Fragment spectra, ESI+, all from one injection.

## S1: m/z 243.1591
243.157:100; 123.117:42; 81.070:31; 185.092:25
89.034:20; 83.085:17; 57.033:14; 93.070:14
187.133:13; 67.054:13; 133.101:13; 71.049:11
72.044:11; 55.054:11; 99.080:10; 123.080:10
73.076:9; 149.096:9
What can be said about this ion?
Ion formula probably C13H23O4+. Confidence 0.89. Observed at 5.5 min.
Peak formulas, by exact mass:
  243.157 C13H23O4+ (precursor)
  187.133 C10H19O3+ (C3H4O lost)
  149.096 C10H13O+ (C3H10O3 lost)
  133.101 C10H13+ (C3H10O4 lost)
  123.117 C9H15+ (C4H8O4 lost)
  123.080 C8H11O+ (C5H12O3 lost)
  99.080 C6H11O+ (C7H12O3 lost)
  93.070 C7H9+ (C6H14O4 lost)
  83.085 C6H11+ (C7H12O4 lost)
  81.070 C6H9+ (C7H14O4 lost)
  71.049 C4H7O+ (C9H16O3 lost)
  67.054 C5H7+ (C8H16O4 lost)
  57.033 C3H5O+ (C10H18O3 lost)
  55.054 C4H7+ (C9H16O4 lost)

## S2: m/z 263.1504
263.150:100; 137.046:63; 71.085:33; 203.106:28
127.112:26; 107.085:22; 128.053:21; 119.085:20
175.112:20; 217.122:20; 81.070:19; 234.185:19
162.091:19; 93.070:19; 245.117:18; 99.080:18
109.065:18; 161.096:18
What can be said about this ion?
Low-mass fragments fit 137.046 C5H5N4O+, 127.112 C8H15O+, 119.085 C9H11+, 107.085 C8H11+, 99.080 C6H11O+, 93.070 C7H9+, 81.070 C6H9+, 71.085 C5H11+. Ranked ion formulas (unconfirmed): C13H19N4O2+ (81% of fragment height). Observed at 5.6 min.

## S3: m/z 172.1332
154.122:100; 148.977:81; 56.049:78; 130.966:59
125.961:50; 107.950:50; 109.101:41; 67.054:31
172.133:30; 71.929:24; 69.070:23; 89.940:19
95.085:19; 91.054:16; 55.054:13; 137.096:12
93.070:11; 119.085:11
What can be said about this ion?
C9H18NO2+; most likely C9H17NO2 as [M+H]+. No structure assigned. Confidence 0.79. Observed at 5.6 min.
Candidates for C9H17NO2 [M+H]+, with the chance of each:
  gabapentin, NCC1(CC(=O)O)CCCCC1 0.45
  something else 0.55
Peak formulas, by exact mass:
  172.133 C9H18NO2+ (precursor)
  154.122 C9H16NO+ (H2O lost)
  137.096 C9H13O+ (H2O + NH3 lost)
  119.085 C9H11+ (2 H2O + NH3 lost)
  109.101 C8H13+ (CH5NO2 lost)
  95.085 C7H11+ (C2H7NO2 lost)
  93.070 C7H9+ (C2H9NO2 lost)
  91.054 C7H7+ (C2H11NO2 lost)
  69.070 C5H9+ (C4H9NO2 lost)
  67.054 C5H7+ (C4H11NO2 lost)
  56.049 C3H6N+ (C6H12O2 lost)
  55.054 C4H7+ (C5H11NO2 lost)

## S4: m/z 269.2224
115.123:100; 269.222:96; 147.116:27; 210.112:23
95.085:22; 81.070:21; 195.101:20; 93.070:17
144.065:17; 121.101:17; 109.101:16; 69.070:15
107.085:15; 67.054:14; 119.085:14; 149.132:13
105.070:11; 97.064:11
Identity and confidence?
Low-mass fragments fit 149.132 C11H17+, 147.116 C11H15+, 121.101 C9H13+, 119.085 C9H11+, 115.123 C6H15N2+, 109.101 C8H13+, 107.085 C8H11+, 105.070 C8H9+, 97.064 C6H9O+, 95.085 C7H11+, 93.070 C7H9+, 81.070 C6H9+, 69.070 C5H9+, 67.054 C5H7+. Ranked ion formulas (unconfirmed): C15H29N2O2+ (77% of fragment height). Observed at 5.6 min.

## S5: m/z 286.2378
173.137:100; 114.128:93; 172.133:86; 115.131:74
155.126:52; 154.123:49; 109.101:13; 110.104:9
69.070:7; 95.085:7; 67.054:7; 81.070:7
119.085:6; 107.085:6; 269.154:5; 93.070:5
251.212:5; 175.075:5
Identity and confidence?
Composition C16H32NO3+; not identified further. This scan alone may not settle the call. Confidence 0.97. Observed at 5.6 min.
Peak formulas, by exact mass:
  172.133 C9H18NO2+ (C7H14O lost)
  154.123 C9H16NO+ (C7H16O2 lost)
  119.085 C9H11+ (C7H21NO3 lost)
  114.128 C7H16N+ (C9H16O3 lost)
  109.101 C8H13+ (C8H19NO3 lost)
  107.085 C8H11+ (C8H21NO3 lost)
  95.085 C7H11+ (C9H21NO3 lost)
  93.070 C7H9+ (C9H23NO3 lost)
  81.070 C6H9+
  69.070 C5H9+
  67.054 C5H7+

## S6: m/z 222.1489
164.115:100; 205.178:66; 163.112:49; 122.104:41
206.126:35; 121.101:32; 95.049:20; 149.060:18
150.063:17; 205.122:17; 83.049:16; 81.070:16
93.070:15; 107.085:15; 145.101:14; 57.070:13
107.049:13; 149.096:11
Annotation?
Composition C13H20NO2+; not identified further. This scan alone may not settle the call. Confidence 0.97. Observed at 5.7 min.
Peak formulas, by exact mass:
  205.122 C13H17O2+ (NH3 lost)
  163.112 C11H15O+ (C2H5NO lost)
  149.096 C10H13O+ (C3H7NO lost)
  149.060 C9H9O2+ (C4H11N lost)
  145.101 C11H13+ (C2H7NO2 lost)
  121.101 C9H13+ (C4H7NO2 lost)
  107.085 C8H11+ (C5H9NO2 lost)
  107.049 C7H7O+ (C6H13NO lost)
  95.049 C6H7O+ (C7H13NO lost)
  93.070 C7H9+ (C6H11NO2 lost)
  83.049 C5H7O+ (C8H13NO lost)
  81.070 C6H9+ (C7H11NO2 lost)
  57.070 C4H9+ (C9H11NO2 lost)

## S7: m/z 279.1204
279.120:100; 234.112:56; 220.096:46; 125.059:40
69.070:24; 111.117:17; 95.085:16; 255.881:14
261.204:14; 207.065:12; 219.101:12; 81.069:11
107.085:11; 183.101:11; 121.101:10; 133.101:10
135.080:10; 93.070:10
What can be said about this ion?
Composition C13H20NaO5+; not identified further. This ion alone may not settle the call. Confidence 0.95. Observed at 5.7 min.
Peak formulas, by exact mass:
  279.120 C13H20NaO5+ (precursor)
  219.101 C13H15O3+ (H5NaO2 lost)
  183.101 C10H15O3+ (C3H5NaO2 lost)
  135.080 C9H11O+ (C4H9NaO4 lost)
  133.101 C10H13+ (C3H7NaO5 lost)
  125.059 C7H9O2+ (C6H11NaO3 lost)
  121.101 C9H13+ (C4H7NaO5 lost)
  111.117 C8H15+ (C5H5NaO5 lost)
  107.085 C8H11+ (C5H9NaO5 lost)
  95.085 C7H11+ (C6H9NaO5 lost)
  93.070 C7H9+ (C6H11NaO5 lost)
  81.069 C6H9+ (C7H11NaO5 lost)
  69.070 C5H9+

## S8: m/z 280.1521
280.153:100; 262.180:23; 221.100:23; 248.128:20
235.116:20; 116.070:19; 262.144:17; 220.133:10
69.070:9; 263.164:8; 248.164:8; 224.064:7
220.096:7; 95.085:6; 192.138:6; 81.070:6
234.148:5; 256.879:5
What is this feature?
Composition C13H23NNaO4+; not identified further. This ion alone may not settle the call. Observed at 5.7 min.

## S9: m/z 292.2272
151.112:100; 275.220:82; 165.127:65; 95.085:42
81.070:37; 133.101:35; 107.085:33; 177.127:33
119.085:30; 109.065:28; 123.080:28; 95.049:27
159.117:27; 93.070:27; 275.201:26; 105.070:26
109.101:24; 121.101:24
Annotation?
C18H30NO2+; most likely C18H26O2 as [M+NH4]+. No structure assigned. Confidence 0.85. Observed at 5.7 min.
Peak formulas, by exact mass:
  275.201 C18H27O2+ (NH3 lost)
  177.127 C12H17O+ (C6H13NO lost)
  165.127 C11H17O+ (C7H13NO lost)
  159.117 C12H15+ (C6H15NO2 lost)
  151.112 C10H15O+ (C8H15NO lost)
  133.101 C10H13+ (C8H17NO2 lost)
  123.080 C8H11O+ (C10H19NO lost)
  121.101 C9H13+ (C9H17NO2 lost)
  119.085 C9H11+ (C9H19NO2 lost)
  109.101 C8H13+ (C10H17NO2 lost)
  109.065 C7H9O+ (C11H21NO lost)
  107.085 C8H11+ (C10H19NO2 lost)
  105.070 C8H9+ (C10H21NO2 lost)
  95.085 C7H11+ (C11H19NO2 lost)
  95.049 C6H7O+ (C12H23NO lost)
  93.070 C7H9+ (C11H21NO2 lost)
  81.070 C6H9+

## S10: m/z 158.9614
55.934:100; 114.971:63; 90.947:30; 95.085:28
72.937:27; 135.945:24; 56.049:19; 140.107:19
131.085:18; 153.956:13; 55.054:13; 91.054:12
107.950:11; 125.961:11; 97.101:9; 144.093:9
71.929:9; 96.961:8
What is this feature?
Reads as inorganic or metal-containing ion. Confidence 0.80. Observed at 5.8 min.

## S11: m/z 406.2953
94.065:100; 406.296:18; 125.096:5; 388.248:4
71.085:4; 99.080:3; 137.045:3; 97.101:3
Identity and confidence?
Ion formula probably C24H40NO4+. Confidence 0.80. Observed at 5.8 min.
Peak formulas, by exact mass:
  406.296 C24H40NO4+ (precursor)
  125.096 C8H13O+
  94.065 C6H8N+

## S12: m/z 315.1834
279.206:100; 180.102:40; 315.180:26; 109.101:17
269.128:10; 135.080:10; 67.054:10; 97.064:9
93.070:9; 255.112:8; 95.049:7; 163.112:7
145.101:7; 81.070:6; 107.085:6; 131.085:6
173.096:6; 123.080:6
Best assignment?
Losses from the precursor: HCl to 279.206. Low-mass fragments fit 163.112 C11H15O+, 145.101 C11H13+, 135.080 C9H11O+, 131.085 C10H11+, 123.080 C8H11O+, 109.101 C8H13+, 107.085 C8H11+, 97.064 C6H9O+, 95.049 C6H7O+, 93.070 C7H9+, 81.070 C6H9+, 67.054 C5H7+. Observed at 5.8 min.

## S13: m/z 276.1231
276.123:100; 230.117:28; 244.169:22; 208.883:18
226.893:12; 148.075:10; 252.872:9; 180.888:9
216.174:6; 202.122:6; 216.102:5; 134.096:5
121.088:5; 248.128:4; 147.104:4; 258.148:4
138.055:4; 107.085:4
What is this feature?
Ion formula probably C15H18NO4+. Confidence 0.79. Observed at 5.8 min.
Peak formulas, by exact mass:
  276.123 C15H18NO4+ (precursor)
  248.128 C14H18NO3+ (CO lost)
  230.117 C14H16NO2+ (CH2O2 lost)
  216.102 C13H14NO2+ (C2H4O2 lost)
  202.122 C13H16NO+ (C2H2O3 lost)
  148.075 C9H10NO+ (C6H8O3 lost)
  147.104 C10H13N+•
  138.055 C7H8NO2+ (C8H10O2 lost)
  134.096 C9H12N+ (C6H6O4 lost)
  121.088 C8H11N+•
  107.085 C8H11+ (C7H7NO4 lost)

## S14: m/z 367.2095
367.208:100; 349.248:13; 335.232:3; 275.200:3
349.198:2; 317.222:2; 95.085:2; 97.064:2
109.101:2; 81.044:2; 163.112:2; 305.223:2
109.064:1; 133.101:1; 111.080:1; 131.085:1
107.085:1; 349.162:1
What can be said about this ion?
Ion formula probably C18H32NaO6+. This spectrum alone may not be enough to confirm it. Observed at 5.8 min.

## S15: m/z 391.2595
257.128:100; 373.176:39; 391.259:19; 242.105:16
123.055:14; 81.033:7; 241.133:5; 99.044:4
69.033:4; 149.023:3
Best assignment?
Ion formula probably C22H35N2O4+. This scan alone may not settle the call. Some main peaks are unassigned, so the spectrum may be mixed. Observed at 5.9 min.

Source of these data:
Mass spectrometer: Orbitrap Fusion Lumos
Preparation in this study: Solid-phase extracted (PPL) marine DOM and algal extracts, reversed-phase LC-MS/MS in positive mode on Orbitrap Fusion Lumos.
Method: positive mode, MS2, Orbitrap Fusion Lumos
Material: algal extract
Data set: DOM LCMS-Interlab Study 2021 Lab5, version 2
